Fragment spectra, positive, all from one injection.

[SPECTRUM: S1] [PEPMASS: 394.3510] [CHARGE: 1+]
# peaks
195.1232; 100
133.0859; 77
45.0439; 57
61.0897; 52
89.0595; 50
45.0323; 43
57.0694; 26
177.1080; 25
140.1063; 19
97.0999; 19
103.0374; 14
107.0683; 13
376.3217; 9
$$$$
Ion C21H48NO5+, likely [M+NH4]+ of C21H44O5; structure open. A better scan would help confirm this. Retention time: 113.5 min.
Possible structures for C21H44O5 [M+NH4]+ (probability): 0.14 2-[2-[2-(2-tridecoxyethoxy)ethoxy]ethoxy]ethanol, CCCCCCCCCCCCCOCCOCCOCCOCCO; 0.03 CCCCCCCCCCCC(C)OCCOCCOCCOCCO (in silico); 0.83 not listed
Peak formulas, by exact mass: 57.0694: C4H9+; 195.1232: C8H19O5+ (C13H29N lost)

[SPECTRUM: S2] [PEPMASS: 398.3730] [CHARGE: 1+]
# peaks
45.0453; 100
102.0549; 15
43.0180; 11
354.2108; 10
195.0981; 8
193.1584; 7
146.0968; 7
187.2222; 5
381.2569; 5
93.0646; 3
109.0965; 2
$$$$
Fragments with one fitting formula: 146.0968 C10H12N+, 102.0549 C4H8NO2+, 43.0180 C2H3O+. Ranked ion formulas (unconfirmed): C23H48N3O2+, score 0.50. Retention time: 112.1 min.

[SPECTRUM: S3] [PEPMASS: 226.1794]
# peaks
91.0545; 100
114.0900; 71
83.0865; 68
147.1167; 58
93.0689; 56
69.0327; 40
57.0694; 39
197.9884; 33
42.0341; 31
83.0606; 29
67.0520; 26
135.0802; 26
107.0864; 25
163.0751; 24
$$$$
Ion formula probably C13H24NO2+. Retention time: 112.9 min.
Possible structures (probability): 0.05 CC(=O)OC1CC(C)C2C=CCC2C1C as [M+NH4]+; 0.05 methyl N-(4-tert-butylcyclohexen-1-yl)-N-methylcarbamate, COC(=O)N(C)C1=CCC(C(C)(C)C)CC1 as [M+H]+; 0.90 not listed
Peak formulas, by exact mass: 42.0341: C2H4N+ (C11H20O2 lost); 57.0694: C4H9+ (C9H15NO2 lost); 69.0327: C4H5O+ (C9H19NO lost); 83.0865: C6H11+ (C7H13NO2 lost); 91.0545: C7H7+ (C6H17NO2 lost); 93.0689: C7H9+ (C6H15NO2 lost); 107.0864: C8H11+ (C5H13NO2 lost); 147.1167: C11H15+ (C2H9NO2 lost)

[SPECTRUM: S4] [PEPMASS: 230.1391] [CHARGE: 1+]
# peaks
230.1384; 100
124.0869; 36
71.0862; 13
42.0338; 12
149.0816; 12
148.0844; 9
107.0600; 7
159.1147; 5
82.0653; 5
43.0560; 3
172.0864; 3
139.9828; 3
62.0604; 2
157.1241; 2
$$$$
Ion formula probably C12H16N5+. Retention time: 111.2 min.
Peak formulas, by exact mass: 42.0338: C2H4N+ (C10H12N4 lost); 71.0862: C5H11+ (C7H5N5 lost); 82.0653: C5H8N+ (C7H8N4 lost); 107.0600: C6H7N2+ (C6H9N3 lost); 124.0869: C6H10N3+ (C6H6N2 lost); 149.0816: C7H9N4+ (C5H7N lost); 172.0864: C10H10N3+ (C2H6N2 lost); 230.1384: C12H16N5+ precursor

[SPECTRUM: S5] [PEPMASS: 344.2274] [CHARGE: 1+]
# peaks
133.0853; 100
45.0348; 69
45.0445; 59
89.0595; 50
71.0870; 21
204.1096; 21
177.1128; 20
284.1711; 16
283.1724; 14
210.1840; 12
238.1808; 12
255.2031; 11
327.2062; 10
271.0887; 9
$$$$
Ion formula C14H34NO8+; adduct and structure open. A better scan would help confirm this. Retention time: 111.9 min.

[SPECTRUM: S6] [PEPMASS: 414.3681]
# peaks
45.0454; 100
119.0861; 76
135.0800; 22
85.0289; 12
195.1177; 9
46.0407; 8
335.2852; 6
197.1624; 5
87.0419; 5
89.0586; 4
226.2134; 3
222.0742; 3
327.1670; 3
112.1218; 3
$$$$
Ranked ion formulas (unconfirmed): C23H48N3O3+, score 0.61. Top candidate: [M+H]+ of C23H47N3O3. If C23H48N3O3+: main product ions: 195.1177 C15H15+, 135.0800 C9H11O+, 119.0861 C9H11+, 85.0289 C4H5O2+. Retention time: 113.3 min.

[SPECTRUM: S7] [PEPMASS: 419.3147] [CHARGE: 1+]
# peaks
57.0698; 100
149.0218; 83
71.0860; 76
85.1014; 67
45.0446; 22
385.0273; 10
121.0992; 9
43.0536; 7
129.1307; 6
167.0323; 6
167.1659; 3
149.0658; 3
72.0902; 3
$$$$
Tentatively Diisononyl phthalate, CC(C)CCCCCCOC(=O)c1ccccc1C(=O)OCCCCCCC(C)C or a related isomer (C26H42O4, [M+H]+). Class: Benzene and substituted derivatives. A better scan would help confirm this. Retention time: 111.3 min.
Possible structures for C26H42O4 [M+H]+ (probability): 0.65 Diisononyl phthalate, CC(C)CCCCCCOC(=O)c1ccccc1C(=O)OCCCCCCC(C)C; 0.07 Bis(3,5,5-trimethylhexyl) phthalate, CC(CCOC(=O)c1ccccc1C(=O)OCCC(C)CC(C)(C)C)CC(C)(C)C; 0.28 not listed
Peak formulas, by exact mass: 43.0536: C3H7+; 57.0698: C4H9+; 71.0860: C5H11+; 85.1014: C6H13+

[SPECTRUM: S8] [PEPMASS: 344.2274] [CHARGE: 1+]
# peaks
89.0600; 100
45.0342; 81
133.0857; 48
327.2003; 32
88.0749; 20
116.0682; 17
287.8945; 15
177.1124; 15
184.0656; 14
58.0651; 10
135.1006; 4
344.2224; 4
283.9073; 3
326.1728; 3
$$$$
[M+NH4]+ of C14H30O8; best candidate, uncertain: heptaethylene glycol, OCCOCCOCCOCCOCCOCCOCCO. Class: Organooxygen compounds. Retention time: 112.6 min.
Possible structures for C14H30O8 [M+NH4]+ (probability): 0.50 heptaethylene glycol, OCCOCCOCCOCCOCCOCCOCCO; 0.50 not listed
Peak formulas, by exact mass: 45.0342: C2H5O+; 89.0600: C4H9O2+; 133.0857: C6H13O3+; 135.1006: C6H15O3+; 177.1124: C8H17O4+ (C6H17NO4 lost); 327.2003: C14H31O8+ (NH3 lost)

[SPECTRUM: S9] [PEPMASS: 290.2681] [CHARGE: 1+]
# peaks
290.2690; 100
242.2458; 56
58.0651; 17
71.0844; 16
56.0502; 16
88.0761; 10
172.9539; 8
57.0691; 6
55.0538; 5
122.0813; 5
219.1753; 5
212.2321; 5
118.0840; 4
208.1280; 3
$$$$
Ion formula C16H36NO3+; adduct and structure open. A better scan would help confirm this. Retention time: 113.0 min.
Peak formulas, by exact mass: 55.0538: C4H7+; 56.0502: C3H6N+; 57.0691: C4H9+; 58.0651: C3H8N+; 71.0844: C5H11+; 88.0761: C4H10NO+; 122.0813: C4H12NO3+ (C12H24 lost); 290.2690: C16H36NO3+ precursor

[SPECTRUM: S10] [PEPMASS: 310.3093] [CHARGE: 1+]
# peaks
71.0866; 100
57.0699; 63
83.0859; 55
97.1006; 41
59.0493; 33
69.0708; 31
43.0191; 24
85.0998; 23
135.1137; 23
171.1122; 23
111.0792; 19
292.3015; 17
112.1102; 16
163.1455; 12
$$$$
Ion C20H40NO+, likely [M+H]+ of C20H39NO; structure open. Retention time: 113.0 min.
Peak formulas, by exact mass: 57.0699: C4H9+; 59.0493: C3H7O+; 69.0708: C5H9+; 71.0866: C5H11+; 83.0859: C6H11+; 97.1006: C7H13+; 292.3015: C20H38N+ (H2O lost)

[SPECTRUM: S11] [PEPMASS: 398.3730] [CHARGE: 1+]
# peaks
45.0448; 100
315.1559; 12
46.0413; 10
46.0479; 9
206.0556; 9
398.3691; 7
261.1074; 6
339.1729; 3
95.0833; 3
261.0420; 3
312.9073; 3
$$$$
Ranked ion formulas (unconfirmed): C23H48N3O2+, score 0.12. Retention time: 113.6 min.

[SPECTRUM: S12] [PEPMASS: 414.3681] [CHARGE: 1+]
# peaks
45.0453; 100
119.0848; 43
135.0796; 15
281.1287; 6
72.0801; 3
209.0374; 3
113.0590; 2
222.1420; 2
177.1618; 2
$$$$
Ranked ion formulas (unconfirmed): C23H48N3O3+, score 0.71. Top candidate: [M+H]+ of C23H47N3O3. If C23H48N3O3+: fragments: 135.0796 C9H11O+, 119.0848 C9H11+. Retention time: 112.6 min.

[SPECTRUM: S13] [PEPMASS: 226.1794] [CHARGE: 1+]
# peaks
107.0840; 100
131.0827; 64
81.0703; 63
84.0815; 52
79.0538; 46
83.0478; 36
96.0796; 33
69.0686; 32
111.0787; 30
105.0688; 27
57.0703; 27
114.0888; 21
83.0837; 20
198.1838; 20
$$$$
Ion formula C13H24NO2+; adduct and structure open. A better scan would help confirm this. Retention time: 111.7 min.

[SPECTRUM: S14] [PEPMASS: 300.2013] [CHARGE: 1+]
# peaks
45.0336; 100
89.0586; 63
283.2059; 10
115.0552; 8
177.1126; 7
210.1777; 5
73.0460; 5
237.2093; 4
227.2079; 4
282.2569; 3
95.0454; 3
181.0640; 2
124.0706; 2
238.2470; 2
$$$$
[M+NH4]+ of C12H26O7, probably Hexaethylene glycol, OCCOCCOCCOCCOCCOCCO. Retention time: 113.1 min.
Possible structures for C12H26O7 [M+NH4]+ (probability): 0.88 Hexaethylene glycol, OCCOCCOCCOCCOCCOCCO; 0.12 not listed
Peak formulas, by exact mass: 45.0336: C2H5O+; 89.0586: C4H9O2+ (*CCOCCO); 115.0552: C9H7+ (C3H23NO7 lost)

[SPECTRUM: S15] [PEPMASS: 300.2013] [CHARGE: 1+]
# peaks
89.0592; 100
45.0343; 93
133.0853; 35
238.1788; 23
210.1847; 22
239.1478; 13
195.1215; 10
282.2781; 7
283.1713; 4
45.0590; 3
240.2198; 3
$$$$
[M+NH4]+ of C12H26O7, probably Hexaethylene glycol, OCCOCCOCCOCCOCCOCCO. Retention time: 113.8 min.
Possible structures for C12H26O7 [M+NH4]+ (probability): 0.88 Hexaethylene glycol, OCCOCCOCCOCCOCCOCCO; 0.12 not listed
Peak formulas, by exact mass: 45.0343: C2H5O+; 89.0592: C4H9O2+ (*CCOCCO); 133.0853: C6H13O3+ (*CCOCCOCCO); 195.1215: C8H19O5+ (*OCCOCCOCCOCCO); 239.1478: C10H23O6+ (*OCCOCCOCCOCCOCCO)

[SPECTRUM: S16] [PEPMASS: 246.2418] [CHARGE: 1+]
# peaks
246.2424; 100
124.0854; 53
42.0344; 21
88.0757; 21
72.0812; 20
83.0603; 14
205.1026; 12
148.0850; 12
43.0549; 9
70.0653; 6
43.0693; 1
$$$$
Ion formula probably C14H32NO2+. Retention time: 111.8 min.

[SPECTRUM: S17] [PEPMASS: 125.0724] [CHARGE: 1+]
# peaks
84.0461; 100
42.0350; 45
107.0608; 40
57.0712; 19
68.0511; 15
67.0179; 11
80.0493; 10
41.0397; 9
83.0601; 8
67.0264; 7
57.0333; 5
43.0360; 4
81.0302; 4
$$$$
Fragments with one fitting formula: 83.0601 C4H7N2+, 80.0493 C5H6N+, 57.0333 C3H5O+, 41.0397 C3H5+. Retention time: 111.8 min.

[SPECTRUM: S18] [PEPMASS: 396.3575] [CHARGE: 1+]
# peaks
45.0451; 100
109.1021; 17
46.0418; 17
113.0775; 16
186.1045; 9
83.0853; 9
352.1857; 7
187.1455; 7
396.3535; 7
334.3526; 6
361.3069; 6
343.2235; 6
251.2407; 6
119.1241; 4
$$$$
Fragments with one fitting formula: 109.1021 C8H13+, 83.0853 C6H11+. Ranked ion formulas (unconfirmed): C23H46N3O2+, score 0.13. Retention time: 113.4 min.

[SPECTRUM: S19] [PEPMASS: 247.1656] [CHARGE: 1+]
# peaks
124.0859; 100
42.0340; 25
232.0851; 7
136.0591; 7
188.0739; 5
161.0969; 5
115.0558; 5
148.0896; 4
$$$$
Ion formula probably C12H19N6+. This ion alone may not settle the call. Retention time: 112.2 min.
Peak formulas, by exact mass: 42.0340: C2H4N+; 124.0859: C6H10N3+ (C6H9N3 lost)

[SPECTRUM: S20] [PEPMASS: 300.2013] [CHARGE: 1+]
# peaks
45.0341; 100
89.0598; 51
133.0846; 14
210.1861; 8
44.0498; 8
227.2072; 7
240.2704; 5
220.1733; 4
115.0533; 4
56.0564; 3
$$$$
[M+NH4]+ of C12H26O7, probably Hexaethylene glycol, OCCOCCOCCOCCOCCOCCO. Retention time: 111.9 min.
Possible structures for C12H26O7 [M+NH4]+ (probability): 0.89 Hexaethylene glycol, OCCOCCOCCOCCOCCOCCO; 0.11 not listed
Peak formulas, by exact mass: 45.0341: C2H5O+; 89.0598: C4H9O2+ (*CCOCCO)

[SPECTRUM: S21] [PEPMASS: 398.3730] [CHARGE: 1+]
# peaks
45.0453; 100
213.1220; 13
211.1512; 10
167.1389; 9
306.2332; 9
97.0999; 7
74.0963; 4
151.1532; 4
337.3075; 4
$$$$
Ranked ion formulas (unconfirmed): C23H48N3O2+, score 0.12. Retention time: 112.9 min.

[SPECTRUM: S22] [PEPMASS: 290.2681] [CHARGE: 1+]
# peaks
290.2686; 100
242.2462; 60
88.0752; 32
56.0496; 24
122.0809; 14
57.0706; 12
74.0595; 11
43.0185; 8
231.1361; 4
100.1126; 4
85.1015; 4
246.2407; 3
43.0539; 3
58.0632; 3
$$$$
Tentatively N,N-bis(2-hydroxyethyl)dodecan-1-amine oxide, CCCCCCCCCCCC[N+]([O-])(CCO)CCO or a related isomer (C16H35NO3, [M+H]+). Class: Organonitrogen compounds. Retention time: 111.3 min.
Possible structures for C16H35NO3 [M+H]+ (probability): 0.30 N,N-bis(2-hydroxyethyl)dodecan-1-amine oxide, CCCCCCCCCCCC[N+]([O-])(CCO)CCO; 0.70 not listed
Peak formulas, by exact mass: 43.0185: C2H3O+; 43.0539: C3H7+; 56.0496: C3H6N+; 57.0706: C4H9+; 74.0595: C3H8NO+; 85.1015: C6H13+; 88.0752: C4H10NO+; 100.1126: C6H14N+ (C10H22O3 lost); 122.0809: C4H12NO3+ (C12H24 lost); 242.2462: C15H32NO+ (CH4O2 lost); 290.2686: C16H36NO3+ precursor

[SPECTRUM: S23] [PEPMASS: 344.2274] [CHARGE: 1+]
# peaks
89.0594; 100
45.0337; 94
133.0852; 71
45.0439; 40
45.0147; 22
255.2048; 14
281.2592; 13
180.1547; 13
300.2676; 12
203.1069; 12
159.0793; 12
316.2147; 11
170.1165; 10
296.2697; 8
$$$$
[M+NH4]+ of C14H30O8, probably heptaethylene glycol, OCCOCCOCCOCCOCCOCCOCCO. Class: Organooxygen compounds. A better scan would help confirm this. Retention time: 111.2 min.
Possible structures for C14H30O8 [M+NH4]+ (probability): 0.81 heptaethylene glycol, OCCOCCOCCOCCOCCOCCOCCO; 0.19 not listed
Peak formulas, by exact mass: 45.0337: C2H5O+; 89.0594: C4H9O2+ (*CCOCCO); 133.0852: C6H13O3+ (*CCOCCOCCO); 159.0793: C11H11O+ (C3H23NO7 lost); 170.1165: C9H16NO2+ (C5H18O6 lost)

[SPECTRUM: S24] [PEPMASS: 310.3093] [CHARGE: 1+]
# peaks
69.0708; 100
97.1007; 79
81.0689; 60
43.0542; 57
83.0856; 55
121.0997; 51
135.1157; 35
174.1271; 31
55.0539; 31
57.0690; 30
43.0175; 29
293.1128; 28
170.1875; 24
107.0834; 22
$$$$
Ion formula probably C20H40NO+. Retention time: 113.9 min.
Peak formulas, by exact mass: 43.0175: C2H3O+; 43.0542: C3H7+; 55.0539: C4H7+; 57.0690: C4H9+; 69.0708: C5H9+; 81.0689: C6H9+; 83.0856: C6H11+; 97.1007: C7H13+; 135.1157: C10H15+ (C10H25NO lost)

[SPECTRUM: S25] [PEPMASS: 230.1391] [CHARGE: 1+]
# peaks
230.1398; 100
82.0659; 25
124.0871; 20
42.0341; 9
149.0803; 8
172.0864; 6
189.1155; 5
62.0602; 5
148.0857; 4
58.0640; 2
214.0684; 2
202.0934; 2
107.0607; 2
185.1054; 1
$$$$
Ion formula probably C12H16N5+. Retention time: 113.4 min.
Peak formulas, by exact mass: 42.0341: C2H4N+ (C10H12N4 lost); 58.0640: C3H8N+ (C9H8N4 lost); 82.0659: C5H8N+ (C7H8N4 lost); 107.0607: C6H7N2+ (C6H9N3 lost); 124.0871: C6H10N3+ (C6H6N2 lost); 148.0857: C8H10N3+ (C4H6N2 lost); 172.0864: C10H10N3+ (C2H6N2 lost); 230.1398: C12H16N5+ precursor

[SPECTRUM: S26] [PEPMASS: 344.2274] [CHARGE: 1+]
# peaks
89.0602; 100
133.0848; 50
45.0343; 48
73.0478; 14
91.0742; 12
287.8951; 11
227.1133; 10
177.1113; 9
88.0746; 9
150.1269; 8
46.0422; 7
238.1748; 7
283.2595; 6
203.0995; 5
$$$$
[M+NH4]+ of C14H30O8; probably heptaethylene glycol, OCCOCCOCCOCCOCCOCCOCCO or a near isomer. Class: Organooxygen compounds. Retention time: 113.4 min.
Possible structures for C14H30O8 [M+NH4]+ (probability): 0.50 heptaethylene glycol, OCCOCCOCCOCCOCCOCCOCCO; 0.50 not listed
Peak formulas, by exact mass: 45.0343: C2H5O+; 89.0602: C4H9O2+; 91.0742: C4H11O2+; 133.0848: C6H13O3+; 150.1269: C10H16N+ (C4H18O8 lost); 177.1113: C8H17O4+ (C6H17NO4 lost); 227.1133: C8H19O7+ (C6H15NO lost)

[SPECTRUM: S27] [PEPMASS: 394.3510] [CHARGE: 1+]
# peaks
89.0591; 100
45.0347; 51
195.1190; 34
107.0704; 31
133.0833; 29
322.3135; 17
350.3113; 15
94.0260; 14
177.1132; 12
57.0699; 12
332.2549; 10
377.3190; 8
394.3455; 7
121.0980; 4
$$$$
Ion C21H48NO5+, likely [M+NH4]+ of C21H44O5; structure open. Class: Organooxygen compounds. A better scan would help confirm this. Retention time: 111.4 min.
Possible structures for C21H44O5 [M+NH4]+ (probability): 0.12 2-[2-[2-(2-tridecoxyethoxy)ethoxy]ethoxy]ethanol, CCCCCCCCCCCCCOCCOCCOCCOCCO; 0.06 2-[2-[2-(2-tridecan-7-yloxyethoxy)ethoxy]ethoxy]ethanol, CCCCCCC(CCCCCC)OCCOCCOCCOCCO; 0.04 CCCCCCCCCCCC(C)OCCOCCOCCOCCO (in silico); 0.78 not listed
Peak formulas, by exact mass: 57.0699: C4H9+; 107.0704: C4H11O3+

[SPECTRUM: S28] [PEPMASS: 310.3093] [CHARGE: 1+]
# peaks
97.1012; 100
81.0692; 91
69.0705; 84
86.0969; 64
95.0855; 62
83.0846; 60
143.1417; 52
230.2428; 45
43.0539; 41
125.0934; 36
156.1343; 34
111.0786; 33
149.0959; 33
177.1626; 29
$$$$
Tentatively the lipid FA 20:1 amide (C20H39NO, [M+H]+). Retention time: 112.4 min.
Peak formulas, by exact mass: 43.0539: C3H7+; 69.0705: C5H9+; 81.0692: C6H9+; 83.0846: C6H11+; 86.0969: C5H12N+; 95.0855: C7H11+; 97.1012: C7H13+

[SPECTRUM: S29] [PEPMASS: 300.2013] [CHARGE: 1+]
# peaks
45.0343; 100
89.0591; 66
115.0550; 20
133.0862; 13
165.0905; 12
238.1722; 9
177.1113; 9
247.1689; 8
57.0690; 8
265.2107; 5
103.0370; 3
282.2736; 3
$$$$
[M+NH4]+ of C12H26O7, probably Hexaethylene glycol, OCCOCCOCCOCCOCCOCCO. Retention time: 111.2 min.
Possible structures for C12H26O7 [M+NH4]+ (probability): 0.88 Hexaethylene glycol, OCCOCCOCCOCCOCCOCCO; 0.12 not listed
Peak formulas, by exact mass: 45.0343: C2H5O+; 57.0690: C4H9+; 89.0591: C4H9O2+ (*CCOCCO); 115.0550: C9H7+ (C3H23NO7 lost); 133.0862: C6H13O3+ (*CCOCCOCCO); 165.0905: C10H13O2+ (C2H17NO5 lost)

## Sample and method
Organism or sample type: Homo sapiens
Instrument: 6545 Q-TOF LC/MS
Run details: dose: 10 uL injection
Study: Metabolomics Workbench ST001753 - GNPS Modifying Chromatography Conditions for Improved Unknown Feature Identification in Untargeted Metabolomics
